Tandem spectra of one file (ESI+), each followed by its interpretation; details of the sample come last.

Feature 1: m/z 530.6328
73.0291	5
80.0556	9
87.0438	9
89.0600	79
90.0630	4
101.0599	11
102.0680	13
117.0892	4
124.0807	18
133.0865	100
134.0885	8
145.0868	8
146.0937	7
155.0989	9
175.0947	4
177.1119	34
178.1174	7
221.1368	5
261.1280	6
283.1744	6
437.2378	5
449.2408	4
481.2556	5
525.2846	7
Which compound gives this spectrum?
Small ions: 101.0599 C5H9O2+, 89.0600 C4H9O2+, 87.0438 C4H7O2+. No formula scored well. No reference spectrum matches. Elutes at 262 s.

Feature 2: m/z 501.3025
73.0289	10	C3H5O2+
80.0545	12
87.0441	27	C4H7O2+
89.0604	80	C4H9O2+
90.0638	13
101.0605	20	C5H9O2+
102.0676	25
124.0814	15
133.0860	100	C6H13O3+
134.0886	9
145.0844	10
146.0951	7
155.0995	11
157.0870	5
177.1116	24	C8H17O4+
349.1809	6
481.2576	6
What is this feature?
Best ion formula, uncertain: C22H41N6O7+. This spectrum alone may not be enough to confirm it. Confidence 0.55. Elutes at 260 s.

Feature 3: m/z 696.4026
87.0448	14	C4H7O2+
89.0602	71	C4H9O2+
133.0876	100
144.0778	10
177.1127	25	C8H17O4+
221.1353	12
243.1208	12
349.1810	12	C26H23N+•
393.2113	14
437.2390	18
481.2620	18
493.2566	10
525.2865	16
569.3214	14
581.3119	21
613.3339	22
614.3405	13
626.3437	13
626.8749	10
657.3658	22
What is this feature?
The ion is C29H62NO17+. Likely class: Organooxygen compounds. A better scan would help confirm this. Confidence 0.91. Elutes at 255 s.

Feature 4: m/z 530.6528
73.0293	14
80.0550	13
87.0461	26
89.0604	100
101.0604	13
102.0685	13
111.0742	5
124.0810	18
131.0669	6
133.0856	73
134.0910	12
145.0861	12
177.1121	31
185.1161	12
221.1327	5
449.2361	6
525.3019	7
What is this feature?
Small ions: 145.0861 C7H13O3+, 133.0856 C6H13O3+. No formula scored well. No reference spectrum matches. Elutes at 263 s.

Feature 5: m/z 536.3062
87.0459	12
89.0602	89	C4H9O2+
90.0647	7
101.0608	7
102.0675	7
124.0816	10
133.0857	100	C6H13O3+
134.0884	7
144.0772	10
145.0855	11	C7H13O3+
166.0893	7
177.1120	36	C8H17O4+
221.1391	12
305.1531	8
393.2123	18	C18H33O9+ (loss of C5H14NNaO2)
405.2131	7
437.2423	14
449.2385	18	C21H37O10+ (loss of C2H10NNaO)
481.2575	20
493.2642	14
494.2640	7
525.2910	32
526.2887	12
533.2955	13
Best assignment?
Best ion formula, uncertain: C23H47NNaO11+. This ion alone may not settle the call. Confidence 0.77. Elutes at 262 s.

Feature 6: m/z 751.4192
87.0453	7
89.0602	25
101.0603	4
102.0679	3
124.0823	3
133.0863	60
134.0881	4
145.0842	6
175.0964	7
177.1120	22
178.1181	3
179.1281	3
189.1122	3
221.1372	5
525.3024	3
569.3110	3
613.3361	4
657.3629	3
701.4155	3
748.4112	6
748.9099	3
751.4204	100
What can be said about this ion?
Small ions: 133.0863 C6H13O3+, 89.0602 C4H9O2+. No formula scored well. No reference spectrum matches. Elutes at 259 s.

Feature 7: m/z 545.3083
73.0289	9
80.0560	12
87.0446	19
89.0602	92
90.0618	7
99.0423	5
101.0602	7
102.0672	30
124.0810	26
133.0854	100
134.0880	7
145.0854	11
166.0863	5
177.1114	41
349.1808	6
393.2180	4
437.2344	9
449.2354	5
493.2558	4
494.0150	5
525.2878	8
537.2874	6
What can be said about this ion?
Small ions: 145.0854 C7H13O3+, 133.0854 C6H13O3+, 101.0602 C5H9O2+, 89.0602 C4H9O2+, 73.0289 C3H5O2+. No formula scored well. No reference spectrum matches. Elutes at 263 s.

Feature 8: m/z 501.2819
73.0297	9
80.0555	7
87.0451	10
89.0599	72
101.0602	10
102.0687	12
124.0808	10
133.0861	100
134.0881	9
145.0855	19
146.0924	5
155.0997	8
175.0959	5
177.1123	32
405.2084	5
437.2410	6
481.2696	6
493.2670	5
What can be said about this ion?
Small ions: 146.0924 C5H12N3O2+, 145.0855 C7H13O3+, 133.0861 C6H13O3+, 101.0602 C5H9O2+, 89.0599 C4H9O2+. No formula scored well. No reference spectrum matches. Elutes at 258 s.

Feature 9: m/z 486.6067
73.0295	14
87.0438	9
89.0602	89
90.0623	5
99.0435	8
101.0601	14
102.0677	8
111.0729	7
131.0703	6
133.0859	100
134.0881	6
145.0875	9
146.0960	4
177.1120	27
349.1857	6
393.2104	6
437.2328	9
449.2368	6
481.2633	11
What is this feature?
Small ions: 133.0859 C6H13O3+, 131.0703 C6H11O3+, 101.0601 C5H9O2+, 99.0435 C5H7O2+, 89.0602 C4H9O2+, 87.0438 C4H7O2+. No formula scored well. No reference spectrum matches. Elutes at 257 s.

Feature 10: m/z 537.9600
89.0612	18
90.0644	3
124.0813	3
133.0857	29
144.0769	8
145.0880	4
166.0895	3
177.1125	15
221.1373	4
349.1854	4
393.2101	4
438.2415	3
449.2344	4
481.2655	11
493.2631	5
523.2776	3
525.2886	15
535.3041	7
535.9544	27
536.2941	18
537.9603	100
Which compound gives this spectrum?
Small ions: 144.0769 C5H10N3O2+, 133.0857 C6H13O3+. No formula scored well. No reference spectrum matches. Elutes at 261 s.

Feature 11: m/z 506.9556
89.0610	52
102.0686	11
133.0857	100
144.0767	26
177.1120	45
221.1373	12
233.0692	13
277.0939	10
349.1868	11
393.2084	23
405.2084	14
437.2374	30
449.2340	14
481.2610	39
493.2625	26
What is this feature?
Small ions: 144.0767 C5H10N3O2+, 133.0857 C6H13O3+. No formula scored well. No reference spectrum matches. Elutes at 258 s.

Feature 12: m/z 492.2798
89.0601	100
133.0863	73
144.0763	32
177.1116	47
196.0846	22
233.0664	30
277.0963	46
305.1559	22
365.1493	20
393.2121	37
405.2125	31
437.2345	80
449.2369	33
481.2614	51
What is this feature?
Small ions: 144.0763 C5H10N3O2+, 133.0863 C6H13O3+, 89.0601 C4H9O2+. No formula scored well. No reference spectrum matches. Elutes at 256 s.

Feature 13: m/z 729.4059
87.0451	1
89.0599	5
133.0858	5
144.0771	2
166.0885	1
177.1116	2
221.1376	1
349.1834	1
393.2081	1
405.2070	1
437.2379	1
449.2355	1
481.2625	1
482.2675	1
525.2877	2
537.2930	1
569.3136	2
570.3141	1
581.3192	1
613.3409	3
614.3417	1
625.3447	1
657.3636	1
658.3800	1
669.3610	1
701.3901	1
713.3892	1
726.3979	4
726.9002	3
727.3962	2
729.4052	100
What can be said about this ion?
Small ions: 133.0858 C6H13O3+, 89.0599 C4H9O2+. No formula scored well. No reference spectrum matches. Elutes at 256 s.

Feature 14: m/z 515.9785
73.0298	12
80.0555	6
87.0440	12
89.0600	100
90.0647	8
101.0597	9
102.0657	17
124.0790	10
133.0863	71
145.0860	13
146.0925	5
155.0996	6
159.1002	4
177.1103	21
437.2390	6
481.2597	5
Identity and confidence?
Small ions: 145.0860 C7H13O3+, 133.0863 C6H13O3+, 102.0657 C3H8N3O+, 101.0597 C5H9O2+, 89.0600 C4H9O2+, 87.0440 C4H7O2+. No formula scored well. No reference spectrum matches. Elutes at 261 s.

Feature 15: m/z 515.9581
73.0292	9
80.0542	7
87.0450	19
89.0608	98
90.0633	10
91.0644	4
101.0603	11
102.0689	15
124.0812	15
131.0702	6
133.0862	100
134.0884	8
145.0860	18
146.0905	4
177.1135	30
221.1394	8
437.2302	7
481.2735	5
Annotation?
Small ions: 145.0860 C7H13O3+, 133.0862 C6H13O3+, 131.0702 C6H11O3+. No formula scored well. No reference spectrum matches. Elutes at 260 s.

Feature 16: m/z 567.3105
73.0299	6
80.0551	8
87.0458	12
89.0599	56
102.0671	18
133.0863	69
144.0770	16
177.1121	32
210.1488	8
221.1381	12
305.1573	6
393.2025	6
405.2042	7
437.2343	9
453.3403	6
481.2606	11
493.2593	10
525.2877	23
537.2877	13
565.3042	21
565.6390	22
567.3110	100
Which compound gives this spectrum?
Small ions: 133.0863 C6H13O3+, 89.0599 C4H9O2+. No formula scored well. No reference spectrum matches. Elutes at 265 s.

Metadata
Source given for the study: Marine Sediment
MS platform: impact
Material: marine reef sediment
Extract: 50% methanol
Method: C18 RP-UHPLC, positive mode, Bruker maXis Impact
Project: SEED Sediment Samples Dec 2018
MassIVE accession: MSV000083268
